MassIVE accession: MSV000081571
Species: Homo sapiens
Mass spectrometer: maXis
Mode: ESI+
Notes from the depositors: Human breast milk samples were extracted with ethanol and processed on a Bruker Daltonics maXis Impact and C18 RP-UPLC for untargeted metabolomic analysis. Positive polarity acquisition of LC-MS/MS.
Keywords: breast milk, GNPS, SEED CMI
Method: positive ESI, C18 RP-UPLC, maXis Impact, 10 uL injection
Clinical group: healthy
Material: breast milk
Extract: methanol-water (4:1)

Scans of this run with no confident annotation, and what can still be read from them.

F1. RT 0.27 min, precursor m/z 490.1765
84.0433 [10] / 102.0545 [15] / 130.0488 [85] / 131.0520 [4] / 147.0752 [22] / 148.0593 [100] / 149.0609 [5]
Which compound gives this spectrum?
Reads as magnesium adduct ion (MgC17H30N4O11+).

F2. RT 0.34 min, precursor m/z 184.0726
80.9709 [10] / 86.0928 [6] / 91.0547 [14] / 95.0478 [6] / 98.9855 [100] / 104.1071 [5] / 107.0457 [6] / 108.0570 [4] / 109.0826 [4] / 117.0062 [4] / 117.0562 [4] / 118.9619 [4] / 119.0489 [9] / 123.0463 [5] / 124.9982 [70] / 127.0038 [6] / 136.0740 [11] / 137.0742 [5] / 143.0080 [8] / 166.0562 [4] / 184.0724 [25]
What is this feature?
Ion formula C5H15NO4P+; adduct and structure open. This scan alone may not settle the call.

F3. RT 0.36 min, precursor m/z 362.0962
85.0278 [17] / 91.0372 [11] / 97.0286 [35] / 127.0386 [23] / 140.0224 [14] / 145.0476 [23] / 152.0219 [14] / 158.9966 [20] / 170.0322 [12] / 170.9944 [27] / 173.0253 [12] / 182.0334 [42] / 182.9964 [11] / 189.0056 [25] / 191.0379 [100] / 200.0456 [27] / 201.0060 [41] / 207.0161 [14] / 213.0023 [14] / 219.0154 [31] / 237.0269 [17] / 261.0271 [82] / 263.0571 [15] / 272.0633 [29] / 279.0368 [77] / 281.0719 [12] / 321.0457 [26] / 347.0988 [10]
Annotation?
By mass alone: 127.0386 C6H7O3+, 97.0286 C5H5O2+, 85.0278 C4H5O2+.

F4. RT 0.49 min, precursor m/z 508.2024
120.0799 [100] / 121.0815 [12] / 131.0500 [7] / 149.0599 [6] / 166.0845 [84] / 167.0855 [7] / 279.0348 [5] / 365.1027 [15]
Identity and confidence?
Ion formula probably C21H34NO13+. Another ion of the same compound would help confirm this.
Annotated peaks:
- 166.0845 C9H12NO2+
- 120.0799 C8H10N+

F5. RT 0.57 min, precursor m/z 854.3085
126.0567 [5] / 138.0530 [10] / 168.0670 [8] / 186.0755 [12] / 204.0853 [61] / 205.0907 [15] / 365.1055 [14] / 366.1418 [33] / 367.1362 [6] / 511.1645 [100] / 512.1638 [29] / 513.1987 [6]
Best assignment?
Likely Glycan LNFP I, CC(=O)NC1C(OC2C(O)C(CO)OC(OC3C(CO)OC(O)C(O)C3O)C2O)OC(CO)C(O)C1OC1OC(CO)C(O)C(O)C1OC1OC(C)C(O)C(O)C1O or a close isomer (C32H55NO25, [M+H]+). Likely class: Organooxygen compounds. This scan alone may not settle the call.
Ranked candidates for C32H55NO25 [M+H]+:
- CC(=O)NC1C(OC2C(CO)OC(OC3C(CO)OC(O)C(O)C3O)C(O)C2O)OC(CO)C(OC2OC(CO)C(O)C(O)C2O)C1OC1OC(C)C(O)C(O)C1O, p=0.04
- Glycan LNFP III, CC(=O)NC1C(OC2C(O)C(CO)OC(OC3C(CO)OC(O)C(O)C3O)C2O)OC(CO)C(OC2OC(CO)C(O)C(O)C2O)C1OC1OC(C)C(O)C(O)C1O, p=0.04
- Glycan LNFP I, CC(=O)NC1C(OC2C(O)C(CO)OC(OC3C(CO)OC(O)C(O)C3O)C2O)OC(CO)C(O)C1OC1OC(CO)C(O)C(O)C1OC1OC(C)C(O)C(O)C1O, p=0.04
- Lacto-N-fucopentaose-2, CC(=O)NC1C(OC2C(O)C(CO)OC(OC(C(O)CO)C(O)C(O)C=O)C2O)OC(CO)C(OC2OC(C)C(O)C(O)C2O)C1OC1OC(CO)C(O)C(O)C1O, p=0.04
- CC(=O)NC1C(OC2C(O)C(CO)OC(OC3C(CO)OC(O)C(O)C3O)C2O)OC(CO)C(OC2OC(C)C(O)C(O)C2O)C1OC1OC(CO)C(O)C(O)C1O, p=0.03
- none of these, p=0.81
Annotated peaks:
- 513.1987 C17H37O17+
- 511.1645 C20H31O15+
- 367.1362 C18H23O8+
- 365.1055 C14H21O11+
- 204.0853 C8H14NO5+
- 186.0755 C8H12NO4+

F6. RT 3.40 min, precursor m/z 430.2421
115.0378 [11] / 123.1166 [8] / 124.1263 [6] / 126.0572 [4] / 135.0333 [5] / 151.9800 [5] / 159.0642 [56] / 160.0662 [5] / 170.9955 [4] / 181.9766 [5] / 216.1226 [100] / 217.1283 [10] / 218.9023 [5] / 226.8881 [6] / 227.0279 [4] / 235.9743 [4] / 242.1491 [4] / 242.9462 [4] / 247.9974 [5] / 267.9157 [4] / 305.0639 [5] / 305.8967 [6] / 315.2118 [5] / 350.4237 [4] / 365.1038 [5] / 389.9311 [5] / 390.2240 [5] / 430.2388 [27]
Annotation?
Ion formula probably C21H36NO8+. This scan alone may not settle the call.
Annotated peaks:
- 430.2388 C21H36NO8+ (precursor)
- 216.1226 C10H18NO4+
- 159.0642 C7H11O4+
- 123.1166 C9H15+
- 115.0378 C5H7O3+

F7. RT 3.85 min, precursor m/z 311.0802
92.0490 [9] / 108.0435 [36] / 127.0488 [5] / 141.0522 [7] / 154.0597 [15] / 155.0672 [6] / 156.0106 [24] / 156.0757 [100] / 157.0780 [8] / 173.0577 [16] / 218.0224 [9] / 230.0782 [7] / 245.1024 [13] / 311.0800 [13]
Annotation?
[M+H]+ of C12H14N4O4S, probably Sulfadimethoxine, COc1cc(NS(=O)(=O)c2ccc(N)cc2)nc(OC)n1.
Ranked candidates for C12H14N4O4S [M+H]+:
- Sulfadimethoxine, COc1cc(NS(=O)(=O)c2ccc(N)cc2)nc(OC)n1, p=0.78
- sulphamoprine, COc1cc(OC)nc(NS(=O)(=O)c2ccc(N)cc2)n1, p=0.09
- Sulfadoxine, COc1ncnc(NS(=O)(=O)c2ccc(N)cc2)c1OC, p=0.05
- none of these, p=0.08
Annotated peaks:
- 311.0800 C12H15N4O4S+ (precursor)
- 245.1024 C12H13N4O2+
- 218.0224 C6H8N3O4S+ (*S(=O)(=O)Nc1cc(OC)nc(OC)n1)
- 156.0757 C6H10N3O2+ (*Nc1cc(OC)nc(OC)n1)
- 156.0106 C6H6NO2S+ (*S(=O)(=O)c1ccc(N)cc1)
- 154.0597 C6H8N3O2+ (*Nc1cc(OC)nc(OC)n1)
- 127.0488 C5H7N2O2+
- 108.0435 C6H6NO+
- 92.0490 C6H6N+ (*c1ccc(N)cc1)

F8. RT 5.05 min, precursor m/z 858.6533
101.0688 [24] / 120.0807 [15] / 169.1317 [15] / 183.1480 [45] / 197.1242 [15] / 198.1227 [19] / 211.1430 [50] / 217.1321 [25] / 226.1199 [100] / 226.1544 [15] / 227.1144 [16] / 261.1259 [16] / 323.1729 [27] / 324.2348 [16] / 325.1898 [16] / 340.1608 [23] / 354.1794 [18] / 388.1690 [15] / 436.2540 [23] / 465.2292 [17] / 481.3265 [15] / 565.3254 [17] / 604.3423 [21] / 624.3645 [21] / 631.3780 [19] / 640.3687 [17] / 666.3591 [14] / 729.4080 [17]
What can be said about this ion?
By mass alone: 120.0807 C8H10N+.

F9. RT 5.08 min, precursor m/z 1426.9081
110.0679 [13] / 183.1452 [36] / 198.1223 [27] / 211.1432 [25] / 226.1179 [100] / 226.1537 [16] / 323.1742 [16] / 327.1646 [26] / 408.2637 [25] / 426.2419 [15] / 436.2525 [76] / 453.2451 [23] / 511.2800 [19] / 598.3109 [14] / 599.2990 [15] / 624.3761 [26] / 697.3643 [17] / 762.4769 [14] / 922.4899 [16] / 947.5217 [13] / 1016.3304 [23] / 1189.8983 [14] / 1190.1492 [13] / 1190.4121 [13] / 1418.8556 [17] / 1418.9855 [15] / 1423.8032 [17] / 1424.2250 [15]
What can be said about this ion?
Ion formula probably C75H120N13O14+.
Annotated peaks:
- 323.1742 C20H23N2O2+
- 226.1537 C11H20N3O2+
- 226.1179 C10H16N3O3+
- 211.1432 C11H19N2O2+
- 198.1223 C9H16N3O2+

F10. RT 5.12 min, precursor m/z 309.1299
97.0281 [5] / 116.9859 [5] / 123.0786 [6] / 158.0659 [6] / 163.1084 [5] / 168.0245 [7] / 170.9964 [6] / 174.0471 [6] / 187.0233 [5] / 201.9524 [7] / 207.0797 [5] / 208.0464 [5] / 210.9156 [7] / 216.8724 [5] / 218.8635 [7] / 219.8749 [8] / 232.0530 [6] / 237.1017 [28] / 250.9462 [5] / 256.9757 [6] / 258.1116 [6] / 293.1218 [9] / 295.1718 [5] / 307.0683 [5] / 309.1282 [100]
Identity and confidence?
Ion formula probably C14H22NaO6+. Another ion of the same compound would help confirm this.

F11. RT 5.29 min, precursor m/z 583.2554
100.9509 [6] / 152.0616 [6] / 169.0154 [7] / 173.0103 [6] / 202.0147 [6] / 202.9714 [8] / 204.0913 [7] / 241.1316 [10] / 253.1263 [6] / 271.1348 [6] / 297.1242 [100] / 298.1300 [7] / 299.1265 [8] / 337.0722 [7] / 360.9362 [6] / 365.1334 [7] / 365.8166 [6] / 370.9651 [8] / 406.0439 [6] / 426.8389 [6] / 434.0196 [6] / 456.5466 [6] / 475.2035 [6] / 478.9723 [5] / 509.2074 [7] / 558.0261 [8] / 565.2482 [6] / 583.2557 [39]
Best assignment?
Ion formula probably C33H35N4O6+.
Annotated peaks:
- 583.2557 C33H35N4O6+ (precursor)
- 241.1316 C15H17N2O+

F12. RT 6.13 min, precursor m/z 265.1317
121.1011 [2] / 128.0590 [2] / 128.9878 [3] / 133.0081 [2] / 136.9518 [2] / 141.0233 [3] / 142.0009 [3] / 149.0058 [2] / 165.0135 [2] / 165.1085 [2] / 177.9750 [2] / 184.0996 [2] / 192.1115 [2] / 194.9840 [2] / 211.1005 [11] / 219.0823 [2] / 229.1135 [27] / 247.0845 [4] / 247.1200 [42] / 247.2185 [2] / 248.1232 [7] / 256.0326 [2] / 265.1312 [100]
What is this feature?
Neutral losses: H2O to 247.1200. By mass alone: 121.1011 C9H13+.

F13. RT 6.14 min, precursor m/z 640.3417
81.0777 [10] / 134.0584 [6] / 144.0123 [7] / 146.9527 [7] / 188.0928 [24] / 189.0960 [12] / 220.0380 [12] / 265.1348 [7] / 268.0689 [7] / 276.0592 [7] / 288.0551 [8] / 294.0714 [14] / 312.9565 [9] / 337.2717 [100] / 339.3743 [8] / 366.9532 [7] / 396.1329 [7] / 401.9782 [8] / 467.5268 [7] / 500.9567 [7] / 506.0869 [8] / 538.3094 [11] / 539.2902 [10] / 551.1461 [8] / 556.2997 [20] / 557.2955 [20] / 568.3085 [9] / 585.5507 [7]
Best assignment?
Tentatively Hexosyl LPE 18:2, CCCCCC=CCC=CCCCCCCCC(=O)OC(CO)COP(=O)(O)OCCNC1OC(CO)C(O)C(O)C1O or a related isomer (C29H54NO12P, [M+H]+). This scan alone may not settle the call.
Ranked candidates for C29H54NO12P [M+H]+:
- Hexosyl LPE 18:2, CCCCCC=CCC=CCCCCCCCC(=O)OC(CO)COP(=O)(O)OCCNC1OC(CO)C(O)C(O)C1O, p=0.26
- CCCCCC=CCC=CCCCCCCCC(=O)OC(CO)COP(=O)(O)OCCNCC1(O)OCC(O)C(O)C1O, p=0.14
- CCCCCC=CCC=CCCCCCCCC(=O)OCC(O)COP(=O)(O)OCCNCC1(O)OCC(O)C(O)C1O, p=0.13
- none of these, p=0.47
Annotated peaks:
- 556.2997 C28H47NO8P+
- 538.3094 C25H49NO9P+
- 337.2717 C21H37O3+
- 312.9565 C7H6O12P+
- 294.0714 C10H17NO7P+
- 144.0123 CH6NO7+
- 134.0584 C8H8NO+

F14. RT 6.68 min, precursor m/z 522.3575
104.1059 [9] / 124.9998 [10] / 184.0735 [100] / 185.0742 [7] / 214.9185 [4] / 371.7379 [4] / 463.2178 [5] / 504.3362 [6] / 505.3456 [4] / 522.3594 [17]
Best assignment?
Ion formula C26H53NO7P+; adduct and structure open. This scan alone may not settle the call.

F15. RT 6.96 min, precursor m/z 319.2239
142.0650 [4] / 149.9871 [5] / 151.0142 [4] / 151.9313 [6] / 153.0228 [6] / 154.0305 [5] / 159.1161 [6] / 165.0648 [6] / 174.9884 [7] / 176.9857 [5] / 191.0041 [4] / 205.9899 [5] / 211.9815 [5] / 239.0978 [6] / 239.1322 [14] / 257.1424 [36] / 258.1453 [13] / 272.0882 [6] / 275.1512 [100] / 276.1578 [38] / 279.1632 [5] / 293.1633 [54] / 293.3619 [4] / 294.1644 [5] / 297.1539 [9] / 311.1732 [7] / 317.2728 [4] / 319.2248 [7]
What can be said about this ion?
Ion formula C18H32NaO3+; adduct and structure open. Another ion of the same compound would help confirm this. Much of the strong signal is not assigned to this ion.

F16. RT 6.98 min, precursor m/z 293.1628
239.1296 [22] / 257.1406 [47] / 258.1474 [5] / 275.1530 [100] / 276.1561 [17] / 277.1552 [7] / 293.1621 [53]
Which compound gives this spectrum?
Neutral losses: 2 H2O to 257.1406, 3 H2O to 239.1296. Tentative formulas, best first: C11H25N4O3S+ 0.15.

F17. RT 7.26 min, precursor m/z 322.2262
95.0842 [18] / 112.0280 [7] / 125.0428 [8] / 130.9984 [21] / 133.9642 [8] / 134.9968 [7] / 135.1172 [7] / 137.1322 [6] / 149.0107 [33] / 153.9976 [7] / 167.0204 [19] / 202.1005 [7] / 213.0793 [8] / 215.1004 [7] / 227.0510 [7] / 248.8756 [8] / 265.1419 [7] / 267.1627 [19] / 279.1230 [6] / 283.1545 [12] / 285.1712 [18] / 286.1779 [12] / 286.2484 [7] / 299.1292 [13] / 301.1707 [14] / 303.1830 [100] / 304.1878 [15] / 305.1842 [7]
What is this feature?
By mass alone: 137.1322 C10H17+, 95.0842 C7H11+.

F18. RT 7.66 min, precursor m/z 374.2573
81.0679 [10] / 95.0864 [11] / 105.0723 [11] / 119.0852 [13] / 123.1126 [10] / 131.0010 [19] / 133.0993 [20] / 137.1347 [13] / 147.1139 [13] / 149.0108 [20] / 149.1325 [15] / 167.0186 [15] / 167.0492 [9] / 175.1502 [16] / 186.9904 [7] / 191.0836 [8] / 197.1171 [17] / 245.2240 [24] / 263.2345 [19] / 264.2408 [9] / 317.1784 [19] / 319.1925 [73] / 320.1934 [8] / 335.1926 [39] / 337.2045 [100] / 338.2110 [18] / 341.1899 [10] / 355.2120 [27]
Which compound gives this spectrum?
By mass alone: 119.0852 C9H11+.

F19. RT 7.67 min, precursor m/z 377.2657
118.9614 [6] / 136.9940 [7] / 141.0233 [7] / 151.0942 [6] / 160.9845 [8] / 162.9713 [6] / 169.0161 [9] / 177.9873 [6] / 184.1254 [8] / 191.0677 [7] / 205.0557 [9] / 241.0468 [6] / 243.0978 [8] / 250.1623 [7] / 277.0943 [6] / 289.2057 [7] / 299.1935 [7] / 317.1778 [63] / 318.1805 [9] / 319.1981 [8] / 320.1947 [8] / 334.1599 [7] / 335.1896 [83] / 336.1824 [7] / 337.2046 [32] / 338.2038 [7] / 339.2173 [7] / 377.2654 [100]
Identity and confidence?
Ion formula C21H38NaO4+; adduct and structure open. Another ion of the same compound would help confirm this. Much of the strong signal is not assigned to this ion.
